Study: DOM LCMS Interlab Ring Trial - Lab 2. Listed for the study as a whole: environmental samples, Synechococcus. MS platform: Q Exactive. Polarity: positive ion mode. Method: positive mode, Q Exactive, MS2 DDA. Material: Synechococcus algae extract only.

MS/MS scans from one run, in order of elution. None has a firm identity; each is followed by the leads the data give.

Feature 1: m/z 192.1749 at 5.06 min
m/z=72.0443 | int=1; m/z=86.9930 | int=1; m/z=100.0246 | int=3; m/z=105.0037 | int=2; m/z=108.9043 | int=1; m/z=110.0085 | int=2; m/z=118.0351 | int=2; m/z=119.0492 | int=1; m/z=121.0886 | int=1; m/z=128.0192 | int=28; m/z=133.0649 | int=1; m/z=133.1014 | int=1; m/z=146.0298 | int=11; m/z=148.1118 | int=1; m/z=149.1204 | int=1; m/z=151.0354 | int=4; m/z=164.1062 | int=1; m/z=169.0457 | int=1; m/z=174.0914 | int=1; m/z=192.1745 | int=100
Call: Ion formula probably C13H22N+. The call may need more than this one scan.

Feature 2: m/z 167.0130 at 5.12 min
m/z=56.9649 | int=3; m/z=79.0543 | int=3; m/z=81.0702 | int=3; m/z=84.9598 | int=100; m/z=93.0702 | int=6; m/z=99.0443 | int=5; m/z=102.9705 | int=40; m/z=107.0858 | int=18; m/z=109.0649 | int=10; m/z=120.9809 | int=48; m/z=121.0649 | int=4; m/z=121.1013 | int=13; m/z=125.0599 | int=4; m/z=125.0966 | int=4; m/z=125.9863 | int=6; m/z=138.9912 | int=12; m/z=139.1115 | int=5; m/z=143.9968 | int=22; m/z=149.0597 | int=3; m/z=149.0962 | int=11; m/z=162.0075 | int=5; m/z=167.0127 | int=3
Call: Reads as inorganic or metal-containing ion. A better scan would help confirm this. Confidence 0.78.

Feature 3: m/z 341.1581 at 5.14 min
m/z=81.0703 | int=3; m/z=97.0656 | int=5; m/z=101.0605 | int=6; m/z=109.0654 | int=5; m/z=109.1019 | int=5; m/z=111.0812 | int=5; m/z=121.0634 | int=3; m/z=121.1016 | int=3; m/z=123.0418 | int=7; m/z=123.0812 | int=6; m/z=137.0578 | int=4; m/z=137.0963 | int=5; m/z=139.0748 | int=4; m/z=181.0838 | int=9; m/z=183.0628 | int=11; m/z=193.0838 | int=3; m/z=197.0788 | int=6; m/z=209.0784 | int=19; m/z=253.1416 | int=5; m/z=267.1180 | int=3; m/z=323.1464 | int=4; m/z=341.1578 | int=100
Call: Ion formula probably C15H26NaO7+. Another ion of the same compound would help confirm this. Confidence 0.76.
Peak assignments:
81.0703 = C6H9+
97.0656 = C6H9O+
101.0605 = C5H9O2+
109.0654 = C7H9O+
109.1019 = C8H13+
111.0812 = C7H11O+
121.0634 = C6H10NaO+
123.0418 = C5H8NaO2+
137.0578 = C6H10NaO2+
139.0748 = C8H11O2+
181.0838 = C8H14NaO3+ (C7H12O4 lost)
183.0628 = C7H12NaO4+ (C8H14O3 lost)
193.0838 = C9H14NaO3+ (C6H12O4 lost)
197.0788 = C8H14NaO4+ (C7H12O3 lost)
209.0784 = C9H14NaO4+ (C6H12O3 lost)
253.1416 = C12H22NaO4+ (C3H4O3 lost)
323.1464 = C15H24NaO6+ (H2O lost)
341.1578 = precursor
